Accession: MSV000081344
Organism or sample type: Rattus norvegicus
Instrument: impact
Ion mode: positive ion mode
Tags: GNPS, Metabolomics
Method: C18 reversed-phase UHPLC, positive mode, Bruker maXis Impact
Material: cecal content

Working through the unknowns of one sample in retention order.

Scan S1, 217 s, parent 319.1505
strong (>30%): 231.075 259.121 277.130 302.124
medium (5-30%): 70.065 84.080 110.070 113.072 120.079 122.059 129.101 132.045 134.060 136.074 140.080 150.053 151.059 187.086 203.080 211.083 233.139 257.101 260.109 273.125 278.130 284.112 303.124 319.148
Neutral losses: NH3 to 302.124, H2O + NH3 to 284.112. By mass alone: 110.070 C5H8N3+, 84.080 C5H10N+, 70.065 C4H8N+. No confident formula. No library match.

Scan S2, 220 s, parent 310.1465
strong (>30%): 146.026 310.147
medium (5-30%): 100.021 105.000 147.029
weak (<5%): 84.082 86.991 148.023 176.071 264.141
C16H24NO3S+; most likely C16H23NO3S as [M+H]+. No structure assigned. A better scan would help confirm this. Confidence 0.70.
Peaks: m/z 100.021 C4H6NS+; m/z 105.000 C3H5O2S+; m/z 146.026 C5H8NO2S+; m/z 310.147 C16H24NO3S+ (precursor)
Chance of each structure for C16H23NO3S [M+H]+: CCC(C)(C)c1ccc(OCC2NC(C(=O)O)CS2)cc1 (21%); Cc1ccc(C(C)(C)C)c(OCC2NC(C(=O)O)CS2)c1 (4%); other (75%)

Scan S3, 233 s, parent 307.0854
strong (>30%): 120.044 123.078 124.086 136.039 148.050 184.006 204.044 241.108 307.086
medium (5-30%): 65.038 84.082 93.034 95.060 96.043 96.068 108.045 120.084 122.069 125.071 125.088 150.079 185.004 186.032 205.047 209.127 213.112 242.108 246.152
Likely Cc1cc(C)nc(NS(=O)(=O)c2ccc(NC=O)cc2)n1 (C13H14N4O3S, [M+H]+). Class: Benzene and substituted derivatives. Confidence 0.72.
Peaks: m/z 65.038 C5H5+; m/z 93.034 C6H5O+; m/z 95.060 C5H7N2+; m/z 96.043 C5H6NO+; m/z 120.044 C7H6NO+ (*c1ccc(NC=O)cc1); m/z 123.078 C6H9N3+•; m/z 124.086 C6H10N3+ (*Nc1nc(C)cc(C)n1); m/z 125.071 C6H9N2O+; m/z 136.039 C7H6NO2+; m/z 148.050 C7H6N3O+; m/z 184.006 C7H6NO3S+ (*S(=O)(=O)c1ccc(NC=O)cc1); m/z 186.032 C6H8N3O2S+ (*S(=O)(=O)Nc1nc(C)cc(C)n1); m/z 204.044 C6H10N3O3S+; m/z 213.112 C12H13N4+ (CH2O3S lost); m/z 241.108 C13H13N4O+ (H2O2S lost); m/z 307.086 C13H15N4O3S+ (precursor)
Chance of each structure for C13H14N4O3S [M+H]+: Cc1cc(C)nc(NS(=O)(=O)c2ccc(NC=O)cc2)n1 (72%); other (28%)

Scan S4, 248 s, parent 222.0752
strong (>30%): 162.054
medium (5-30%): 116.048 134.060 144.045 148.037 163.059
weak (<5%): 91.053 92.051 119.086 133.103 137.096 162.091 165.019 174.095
C11H12NO4+; most likely C11H11NO4 as [M+H]+. No structure assigned. Class: Indoles and derivatives. A better scan would help confirm this. Confidence 0.92.
Peaks: m/z 119.086 C9H11+; m/z 134.060 C8H8NO+ (C3H4O3 lost); m/z 162.054 C9H8NO2+ (C2H4O2 lost)
Chance of each structure for C11H11NO4 [M+H]+: 3,5-dihydroxy-3-(2-oxopropyl)-1H-indol-2-one, CC(=O)CC1(O)C(=O)Nc2ccc(O)cc21 (19%); Methyl 5-hydroxyoxindole-3-acetate, COC(=O)CC1C(=O)Nc2ccc(O)cc21 (14%); (7-hydroxy-2-oxo-3,4-dihydro-1H-quinolin-3-yl) acetate, CC(=O)OC1Cc2ccc(O)cc2NC1=O (3%); other (64%)

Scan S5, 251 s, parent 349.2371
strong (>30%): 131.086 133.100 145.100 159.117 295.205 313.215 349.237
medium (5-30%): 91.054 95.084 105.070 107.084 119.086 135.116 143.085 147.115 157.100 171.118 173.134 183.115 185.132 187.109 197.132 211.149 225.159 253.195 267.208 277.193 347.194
Neutral losses: 2 H2O to 313.215, 3 H2O to 295.205. By mass alone: 157.100 C12H13+, 145.100 C11H13+, 143.085 C11H11+, 135.116 C10H15+, 133.100 C10H13+, 95.084 C7H11+, 91.054 C7H7+. No confident formula. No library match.

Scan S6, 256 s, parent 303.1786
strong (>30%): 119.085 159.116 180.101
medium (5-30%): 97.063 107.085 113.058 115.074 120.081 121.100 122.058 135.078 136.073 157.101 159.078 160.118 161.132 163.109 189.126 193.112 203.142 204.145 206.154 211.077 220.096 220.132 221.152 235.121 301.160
By mass alone: 161.132 C12H17+, 159.116 C12H15+, 157.101 C12H13+, 119.085 C9H11+, 107.085 C8H11+. No confident formula. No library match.

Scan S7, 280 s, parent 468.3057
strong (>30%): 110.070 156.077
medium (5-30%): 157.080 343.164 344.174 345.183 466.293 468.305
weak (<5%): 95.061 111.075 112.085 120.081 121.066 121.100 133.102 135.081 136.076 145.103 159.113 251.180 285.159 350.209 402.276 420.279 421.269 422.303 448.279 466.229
C24H42N3O6+; most likely C24H41N3O6 as [M+H]+. No structure assigned. A better scan would help confirm this. Confidence 0.72.
Peaks: m/z 110.070 C5H8N3+; m/z 156.077 C6H10N3O2+; m/z 468.305 C24H42N3O6+ (precursor)
Chance of each structure for C24H41N3O6 [M+H]+: CCCCCCCCC1OOC(CCCCCCCC(=O)NC(Cc2cnc[nH]2)C(=O)O)O1 (in silico) (14%); other (86%)

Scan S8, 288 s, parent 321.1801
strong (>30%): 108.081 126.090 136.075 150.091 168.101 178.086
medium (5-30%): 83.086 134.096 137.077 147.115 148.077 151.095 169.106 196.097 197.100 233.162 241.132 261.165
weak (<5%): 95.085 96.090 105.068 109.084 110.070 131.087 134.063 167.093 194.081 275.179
C17H25N2O4+; most likely C17H24N2O4 as [M+H]+. No structure assigned. Confidence 0.88.
Peaks: m/z 83.086 C6H11+; m/z 95.085 C7H11+; m/z 108.081 C7H10N+; m/z 126.090 C7H12NO+; m/z 134.096 C9H12N+; m/z 136.075 C8H10NO+; m/z 150.091 C9H12NO+; m/z 168.101 C9H14NO2+; m/z 178.086 C10H12NO2+; m/z 194.081 C10H12NO3+; m/z 196.097 C10H14NO3+; m/z 241.132 C15H17N2O+ (C2H8O3 lost)

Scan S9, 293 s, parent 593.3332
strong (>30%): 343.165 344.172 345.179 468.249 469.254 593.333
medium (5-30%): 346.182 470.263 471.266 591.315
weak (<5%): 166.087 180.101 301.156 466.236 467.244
C33H45N4O6+; most likely C33H44N4O6 as [M+H]+. No structure assigned. Class: Tetrapyrroles and derivatives. Confidence 0.87.
Peaks: m/z 343.165 C19H23N2O4+; m/z 344.172 C19H24N2O4+•; m/z 345.179 C19H25N2O4+; m/z 470.263 C26H36N3O5+; m/z 593.333 C33H45N4O6+ (precursor)
Chance of each structure for C33H44N4O6 [M+H]+: CCC1=C(C)C(=O)NC1CC1=NC(=Cc2[nH]c(CC3NC(=O)C(CC)C3C)c(C)c2CCC(=O)O)C(CCC(=O)O)=C1C (in silico) (12%); CCC=C(C)C(Cc1[nH]c(C=C2N=C(CC3NC(=O)C(C)=C3CC)C(C)=C2CCC(=O)O)c(CCC(=O)O)c1C)NC=O (4%); other (84%)

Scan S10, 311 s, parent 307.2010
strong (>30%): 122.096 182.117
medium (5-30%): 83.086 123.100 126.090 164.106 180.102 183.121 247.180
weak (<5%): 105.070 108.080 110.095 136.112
Ion formula probably C17H27N2O3+. Confidence 0.51.
Peaks: m/z 83.086 C6H11+; m/z 122.096 C8H12N+; m/z 126.090 C7H12NO+; m/z 136.112 C9H14N+; m/z 164.106 C10H14NO+; m/z 180.102 C10H14NO2+; m/z 182.117 C10H16NO2+; m/z 247.180 C15H23N2O+ (C2H4O2 lost)

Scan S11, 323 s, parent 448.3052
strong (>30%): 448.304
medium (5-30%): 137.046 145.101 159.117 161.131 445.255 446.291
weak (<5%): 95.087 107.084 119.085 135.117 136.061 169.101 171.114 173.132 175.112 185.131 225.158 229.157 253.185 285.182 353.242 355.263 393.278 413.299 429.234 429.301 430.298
Ion formula probably C26H42NO5+.

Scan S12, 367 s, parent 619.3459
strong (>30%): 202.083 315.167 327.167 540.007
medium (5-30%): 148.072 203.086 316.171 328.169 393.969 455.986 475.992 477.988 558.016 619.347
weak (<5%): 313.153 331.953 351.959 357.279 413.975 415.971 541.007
Likely Stercobilinogen, CCC1C(=O)NC(Cc2[nH]c(Cc3[nH]c(CC4NC(=O)C(C)C4CC)c(C)c3CCC(=O)O)c(CCC(=O)O)c2C)C1C (C33H48N4O6, [M+Na]+). Confidence 0.71.
Peaks: m/z 148.072 C7H11NNaO+; m/z 202.083 C10H13NNaO2+; m/z 327.167 C17H24N2NaO3+; m/z 619.347 C33H48N4NaO6+ (precursor)
Chance of each structure for C33H48N4O6 [M+Na]+: Stercobilinogen, CCC1C(=O)NC(Cc2[nH]c(Cc3[nH]c(CC4NC(=O)C(C)C4CC)c(C)c3CCC(=O)O)c(CCC(=O)O)c2C)C1C (71%); other (29%)

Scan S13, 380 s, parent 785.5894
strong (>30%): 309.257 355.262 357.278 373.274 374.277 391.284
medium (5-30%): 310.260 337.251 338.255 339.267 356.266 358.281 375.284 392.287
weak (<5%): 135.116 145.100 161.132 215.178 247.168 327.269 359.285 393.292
Ion formula probably C48H81O8+. Confidence 0.58.
Peaks: m/z 309.257 C23H33+; m/z 337.251 C24H33O+; m/z 339.267 C24H35O+; m/z 355.262 C24H35O2+; m/z 357.278 C24H37O2+; m/z 373.274 C24H37O3+; m/z 391.284 C24H39O4+

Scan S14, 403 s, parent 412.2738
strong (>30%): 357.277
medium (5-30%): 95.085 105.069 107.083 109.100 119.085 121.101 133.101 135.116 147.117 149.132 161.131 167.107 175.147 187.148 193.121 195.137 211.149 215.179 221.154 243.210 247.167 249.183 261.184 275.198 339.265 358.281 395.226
By mass alone: 161.131 C12H17+, 149.132 C11H17+, 147.117 C11H15+, 135.116 C10H15+, 133.101 C10H13+, 121.101 C9H13+, 119.085 C9H11+, 109.100 C8H13+, 105.069 C8H9+, 95.085 C7H11+. No confident formula. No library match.

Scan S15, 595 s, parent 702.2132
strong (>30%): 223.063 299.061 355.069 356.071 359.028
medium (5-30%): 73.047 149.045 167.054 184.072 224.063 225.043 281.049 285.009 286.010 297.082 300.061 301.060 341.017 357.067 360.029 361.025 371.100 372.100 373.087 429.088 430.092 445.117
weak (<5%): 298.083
Reads as siloxane background ion. Confidence 0.95.

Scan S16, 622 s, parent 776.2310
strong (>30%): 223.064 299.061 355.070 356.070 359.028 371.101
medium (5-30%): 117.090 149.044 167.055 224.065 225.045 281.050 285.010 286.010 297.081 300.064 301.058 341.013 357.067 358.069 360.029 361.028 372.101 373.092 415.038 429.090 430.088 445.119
Reads as siloxane background ion. Confidence 0.95.

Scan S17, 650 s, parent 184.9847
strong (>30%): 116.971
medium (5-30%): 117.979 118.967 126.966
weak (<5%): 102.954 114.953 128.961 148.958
Reads as inorganic or metal-containing ion. Confidence 0.80.

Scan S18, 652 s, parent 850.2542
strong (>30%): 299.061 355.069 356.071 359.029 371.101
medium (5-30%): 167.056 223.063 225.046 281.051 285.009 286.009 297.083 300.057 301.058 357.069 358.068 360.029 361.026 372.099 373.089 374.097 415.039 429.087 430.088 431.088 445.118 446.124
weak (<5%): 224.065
Reads as siloxane background ion. Confidence 0.95.

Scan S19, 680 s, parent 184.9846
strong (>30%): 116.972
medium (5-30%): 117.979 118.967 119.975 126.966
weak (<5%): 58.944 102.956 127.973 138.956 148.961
Reads as inorganic or metal-containing ion. Confidence 0.80.
